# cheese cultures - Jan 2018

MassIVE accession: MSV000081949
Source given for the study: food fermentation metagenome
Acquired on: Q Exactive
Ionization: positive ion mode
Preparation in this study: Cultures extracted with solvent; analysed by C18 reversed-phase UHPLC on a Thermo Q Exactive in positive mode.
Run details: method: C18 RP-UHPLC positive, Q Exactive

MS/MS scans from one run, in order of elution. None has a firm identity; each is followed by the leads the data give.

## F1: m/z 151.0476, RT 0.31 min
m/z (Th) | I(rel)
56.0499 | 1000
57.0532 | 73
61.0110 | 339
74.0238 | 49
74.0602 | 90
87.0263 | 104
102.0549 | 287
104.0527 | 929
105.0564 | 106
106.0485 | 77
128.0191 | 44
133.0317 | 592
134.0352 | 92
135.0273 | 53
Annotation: Ion formula probably C5H8N2NaO2+. Another ion of the same compound would help confirm this. Much of the strong signal is not assigned to this ion.

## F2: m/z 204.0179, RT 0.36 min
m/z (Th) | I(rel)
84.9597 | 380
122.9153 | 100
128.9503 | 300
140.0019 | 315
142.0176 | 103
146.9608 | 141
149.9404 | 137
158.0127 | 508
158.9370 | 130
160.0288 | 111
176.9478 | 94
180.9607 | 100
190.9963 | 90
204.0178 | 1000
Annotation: Reads as calcium adduct ion (CaC5H10NO5+). This scan alone may not settle the call.

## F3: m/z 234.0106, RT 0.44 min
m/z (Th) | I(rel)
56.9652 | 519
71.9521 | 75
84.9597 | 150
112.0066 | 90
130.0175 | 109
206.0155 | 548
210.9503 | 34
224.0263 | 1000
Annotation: Reads as calcium adduct ion (CaC6H12NO4S+).

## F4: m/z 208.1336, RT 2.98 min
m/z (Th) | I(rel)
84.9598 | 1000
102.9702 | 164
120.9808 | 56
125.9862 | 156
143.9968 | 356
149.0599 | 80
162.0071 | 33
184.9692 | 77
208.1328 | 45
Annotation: Ion formula probably C12H18NO2+. Much of the strong signal is not assigned to this ion.

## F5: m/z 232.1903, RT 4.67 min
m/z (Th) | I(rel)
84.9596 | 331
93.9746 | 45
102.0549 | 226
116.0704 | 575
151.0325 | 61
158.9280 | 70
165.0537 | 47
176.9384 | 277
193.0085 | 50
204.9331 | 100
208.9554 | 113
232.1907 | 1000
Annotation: Unknown.

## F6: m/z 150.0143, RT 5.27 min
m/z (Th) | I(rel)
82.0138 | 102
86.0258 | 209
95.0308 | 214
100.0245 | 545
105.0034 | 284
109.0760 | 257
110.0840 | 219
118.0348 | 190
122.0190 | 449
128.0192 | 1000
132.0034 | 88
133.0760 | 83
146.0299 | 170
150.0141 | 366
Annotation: Losses from the precursor: CO to 122.0190.

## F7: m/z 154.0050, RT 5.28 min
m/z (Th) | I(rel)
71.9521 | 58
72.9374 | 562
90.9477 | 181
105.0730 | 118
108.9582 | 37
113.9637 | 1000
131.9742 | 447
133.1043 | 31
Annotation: Likely inorganic or metal-containing ion.

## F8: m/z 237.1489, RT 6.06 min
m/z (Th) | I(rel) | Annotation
57.0703 | 81 | C4H9+
109.0650 | 128 | C7H9O+
121.9174 | 72 | 
155.9739 | 99 | 
172.9774 | 100 | 
173.1320 | 94 | C13H17+
173.9850 | 100 | 
177.9924 | 70 | 
191.1427 | 1000 | C13H19O+
192.1473 | 85 | 
193.1581 | 123 | C13H21O+
213.9232 | 124 | 
219.1388 | 258 | C14H19O2+
237.1478 | 286 | C14H21O3+ precursor
Annotation: Ion formula probably C14H21O3+. This scan alone may not settle the call.
